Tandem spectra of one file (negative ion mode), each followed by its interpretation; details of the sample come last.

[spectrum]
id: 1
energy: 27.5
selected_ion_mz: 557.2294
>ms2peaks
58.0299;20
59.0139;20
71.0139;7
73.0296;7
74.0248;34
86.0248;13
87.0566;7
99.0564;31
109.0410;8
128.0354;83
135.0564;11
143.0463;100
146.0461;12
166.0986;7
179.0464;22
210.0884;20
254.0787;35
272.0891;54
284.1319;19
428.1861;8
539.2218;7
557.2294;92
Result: Fragments with one fitting formula: 166.0986 C8H12N3O-, 146.0461 C5H8NO4-, 143.0463 C5H7N2O3-, 128.0354 C5H6NO3-, 109.0410 C5H5N2O-, 99.0564 C4H7N2O-, 87.0566 C3H7N2O-, 86.0248 C3H4NO2-, 74.0248 C2H4NO2-, 73.0296 C3H5O2-, 71.0139 C3H3O2-, 59.0139 C2H3O2-, 58.0299 C2H4NO-. Often a marker: 74.0248 (glycinate); isomers are possible.

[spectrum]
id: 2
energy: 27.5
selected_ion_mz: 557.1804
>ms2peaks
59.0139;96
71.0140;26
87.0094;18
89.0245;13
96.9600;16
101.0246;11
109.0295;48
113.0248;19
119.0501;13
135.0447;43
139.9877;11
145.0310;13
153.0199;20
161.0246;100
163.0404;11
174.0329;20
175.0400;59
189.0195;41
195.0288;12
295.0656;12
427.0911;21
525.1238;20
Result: Fragments with one fitting formula: 113.0248 C5H5O3-, 109.0295 C6H5O2-, 101.0246 C4H5O3-, 89.0245 C3H5O3-, 87.0094 C3H3O3-, 71.0140 C3H3O2-, 59.0139 C2H3O2-. Often a marker: 113.0248 (hexuronic acid or hexose fragment); isomers are possible.

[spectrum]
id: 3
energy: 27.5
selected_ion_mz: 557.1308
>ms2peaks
59.0139;7 = C2H3O2-
73.0294;4 = C3H5O2-
101.0245;4
109.0295;9 = C6H5O2-
132.0219;3
133.0295;45 = C8H5O2-
135.0453;8 = C8H7O2-
153.0194;9 = C7H5O4-
161.0245;100 = C9H5O3-
259.0820;3
395.0985;12 = C18H19O10- (loss of C9H6O3)
421.1206;3
557.1310;40 = precursor
Result: Ion C27H25O13-, likely [M-H]- of C27H26O13; structure open. Confidence 0.79.
Possible structures for C27H26O13 [M-H]- (probability): COC(=O)C12CC(OC(=O)C=Cc3ccc(O)c(O)c3)C(O)C(O1)C(COC(=O)C=Cc1ccc(O)c(O)c1)O2 (0.11); O=C(C=Cc1ccc(O)c(O)c1)OCC1CC2(C(=O)O)OC(COC(=O)C=Cc3ccc(O)c(O)c3)C(O2)C1O (0.05); other (0.84)

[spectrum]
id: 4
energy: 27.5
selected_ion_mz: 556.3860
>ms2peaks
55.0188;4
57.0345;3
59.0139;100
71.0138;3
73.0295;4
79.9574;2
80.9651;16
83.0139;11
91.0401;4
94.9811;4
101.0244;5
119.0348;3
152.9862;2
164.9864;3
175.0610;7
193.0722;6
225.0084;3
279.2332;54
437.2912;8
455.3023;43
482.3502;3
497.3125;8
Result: Candidate ion formulas, none certain: C30H54NO8-, score 0.85. Top candidate: [M+CH3COO]- of C28H51NO6. Assuming C30H54NO8-: fragments: 497.3125 C27H45O8-, 455.3023 C25H43O7-, 437.2912 C25H41O6-, 279.2332 C18H31O2-, 193.0722 C7H13O6-, 175.0610 C7H11O5-, 101.0244 C4H5O3-, 83.0139 C4H3O2-, 59.0139 C2H3O2-.

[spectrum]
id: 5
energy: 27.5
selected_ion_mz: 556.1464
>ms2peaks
59.0138;48 = C2H3O2-
71.0138;18 = C3H3O2-
73.0295;12 = C3H5O2-
85.0296;11 = C4H5O2-
101.0245;10 = C4H5O3-
109.0295;51 = C6H5O2-
113.0245;13 = C5H5O3-
133.0295;34 = C8H5O2-
135.0453;40 = C8H7O2-
150.0320;18 = C8H6O3-•
152.0114;16 = C7H4O4-•
153.0195;79 = C7H5O4-
161.0244;100 = C9H5O3-
165.0555;9 = C9H9O3-
175.0399;14 = C10H7O3-
179.0350;14 = C9H7O4-
195.0300;62 = C9H7O5-
203.0353;29 = C11H7O4-
255.0508;28 = C11H11O7-
417.0850;24 = C23H15NO7-•
477.1060;28 = C25H19NO9-•
556.1469;82 = precursor
Result: Ion formula probably C27H26NO12-. Confidence 0.82.

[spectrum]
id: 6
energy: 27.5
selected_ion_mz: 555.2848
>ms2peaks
71.0138;8 = C3H3O2-
73.0295;3
78.9858;6 = CH3O2S-
79.9573;10
80.9652;81 = HO3S-
85.0294;3
87.0088;3 = C3H3O3-
94.9809;18 = CH3O3S-
101.0245;3
106.9808;4 = C2H3O3S-
122.9758;7 = C2H3O4S-
125.0246;4 = C6H5O3-
134.9759;5 = C3H3O4S-
148.9917;9 = C4H5O4S-
152.9865;9 = C3H5O5S-
164.9861;15 = C4H5O5S-
206.9970;4 = C6H7O6S-
225.0078;21 = C6H9O7S-
243.0182;3
255.2335;7 = C16H31O2-
299.0442;4 = C9H15O9S-
555.2852;100 = precursor
Result: A weak lead: SQMG 16:0, C25H48O11S, [M-H]-. Confidence 0.62.

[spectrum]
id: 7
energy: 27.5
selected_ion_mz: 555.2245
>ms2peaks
59.0139;18 = C2H3O2-
93.0348;5 = C6H5O-
96.9602;5
121.0296;19 = C7H5O2-
122.0374;15 = C7H6O2-•
149.0245;90 = C8H5O3-
150.0323;100 = C8H6O3-•
164.0483;18 = C9H8O3-•
165.0557;77 = C9H9O3-
195.0664;27 = C10H11O4-
269.0827;5 = C16H13O4-
297.1133;15 = C18H17O4-
311.0921;6 = C18H15O5-
314.1162;6
315.1241;6 = C18H19O5-
329.1395;17 = C19H21O5-
341.1393;6 = C20H21O5-
431.1500;5
433.1640;6
477.1920;16 = C28H29O7- (loss of C2H6O3)
507.2034;89 = C29H31O8- (loss of CH4O2)
555.2191;5 = precursor
Result: [M-H]- of C30H36O10; a weak lead is COc1cc(C(O)C(CO)Oc2ccc(C3Oc4c(OC)cc(CCCO)cc4C3CO)cc2OC)ccc1O or something close to it. Confidence 0.52.
Possible structures for C30H36O10 [M-H]- (probability): COc1cc(C(O)C(CO)Oc2ccc(C3Oc4c(OC)cc(CCCO)cc4C3CO)cc2OC)ccc1O (0.33); COc1cc(CC2COC(c3ccc(OC(CO)C(O)c4ccc(O)c(OC)c4)c(OC)c3)C2CO)ccc1O (0.09); COc1cc(C(O)C(CO)Oc2ccc(C3c4cc(O)c(OC)cc4CC(CO)C3CO)cc2OC)ccc1O (0.04); other (0.54)

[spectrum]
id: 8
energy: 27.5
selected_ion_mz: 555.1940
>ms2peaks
59.0139;100 = C2H3O2-
71.0138;87 = C3H3O2-
73.0295;25 = C3H5O2-
78.9593;8
83.0139;16 = C4H3O2-
85.0296;46 = C4H5O2-
87.0090;8 = C3H3O3-
89.0245;51 = C3H5O3-
95.0139;9 = C5H3O2-
96.9600;27
96.9697;9
99.0450;12 = C5H7O2-
101.0244;62 = C4H5O3-
113.0247;41 = C5H5O3-
115.0402;42 = C5H7O3-
119.0351;18 = C4H7O4-
127.0398;11 = C6H7O3-
161.0458;28 = C6H9O5-
179.0566;16 = C6H11O6-
233.1037;13 = C10H17O6-
277.0930;66 = C11H17O8-
291.0727;41 = C11H15O9-
Result: Ion formula probably C22H35O16-. Confidence 0.51.

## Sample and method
Study organism: Alsophila spinulosa
Instrument: Q Exactive
Dataset: Reference metabolome of Alsophila spinulosa, several tissues, redundant spectra removed
